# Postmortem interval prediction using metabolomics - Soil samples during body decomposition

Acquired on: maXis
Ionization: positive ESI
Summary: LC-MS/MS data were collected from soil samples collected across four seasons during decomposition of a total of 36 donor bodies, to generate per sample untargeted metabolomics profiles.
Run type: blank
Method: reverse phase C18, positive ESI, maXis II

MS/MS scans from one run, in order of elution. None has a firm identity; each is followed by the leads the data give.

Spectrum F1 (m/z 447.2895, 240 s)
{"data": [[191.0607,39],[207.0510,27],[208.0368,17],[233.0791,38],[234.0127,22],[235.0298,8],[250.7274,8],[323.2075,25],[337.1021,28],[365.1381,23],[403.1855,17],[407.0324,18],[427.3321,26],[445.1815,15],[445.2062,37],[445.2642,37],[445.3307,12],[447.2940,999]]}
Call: Tentative composition C21H44NaO8+. Another ion of the same compound would help confirm this.

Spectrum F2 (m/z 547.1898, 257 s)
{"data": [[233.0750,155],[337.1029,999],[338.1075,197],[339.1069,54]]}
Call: Candidate ion formulas, none certain: C26H31N2O11+ 0.15.

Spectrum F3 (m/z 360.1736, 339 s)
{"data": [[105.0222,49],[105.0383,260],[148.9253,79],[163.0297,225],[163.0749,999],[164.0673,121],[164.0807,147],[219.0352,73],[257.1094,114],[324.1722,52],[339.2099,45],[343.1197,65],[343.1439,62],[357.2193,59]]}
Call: Candidate ion formulas, none certain: C19H26N3O2S+ 0.48.

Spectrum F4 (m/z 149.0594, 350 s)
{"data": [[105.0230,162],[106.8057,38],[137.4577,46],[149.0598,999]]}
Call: Composition C9H9O2+; not identified further. Possibly formed in the source.

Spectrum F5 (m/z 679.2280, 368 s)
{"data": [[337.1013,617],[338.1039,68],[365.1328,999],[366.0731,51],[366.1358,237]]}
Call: Candidate ion formulas, none certain: C26H39N4O17+ 0.09.

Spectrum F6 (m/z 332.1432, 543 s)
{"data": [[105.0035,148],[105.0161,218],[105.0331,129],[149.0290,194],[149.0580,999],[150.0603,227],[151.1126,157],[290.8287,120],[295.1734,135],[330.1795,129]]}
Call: Tentatively Diethylene glycol dibenzoate, O=C(OCCOCCOC(=O)c1ccccc1)c1ccccc1 or a related isomer (C18H18O5, [M+NH4]+). (p = 0.52).
Assigned peaks: 105.0331 C7H5O+; 149.0580 C9H9O2+ loss of C9H13NO3; 151.1126 C10H15O+ loss of C8H7NO4
Candidates for C18H18O5 [M+NH4]+, with the chance of each: Diethylene glycol dibenzoate, O=C(OCCOCCOC(=O)c1ccccc1)c1ccccc1 0.26; none of these 0.74

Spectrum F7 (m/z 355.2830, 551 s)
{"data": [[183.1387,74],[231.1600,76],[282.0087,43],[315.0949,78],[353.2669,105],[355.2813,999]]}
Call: Tentative composition C21H39O4+.

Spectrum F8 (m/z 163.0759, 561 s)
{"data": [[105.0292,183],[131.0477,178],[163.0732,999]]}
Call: Composition C10H11O2+; not identified further. This scan alone may not settle the call.

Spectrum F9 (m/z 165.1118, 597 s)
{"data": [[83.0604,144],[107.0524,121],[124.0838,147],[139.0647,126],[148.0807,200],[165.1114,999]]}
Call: Composition C8H13N4+; not identified further. This scan alone may not settle the call.
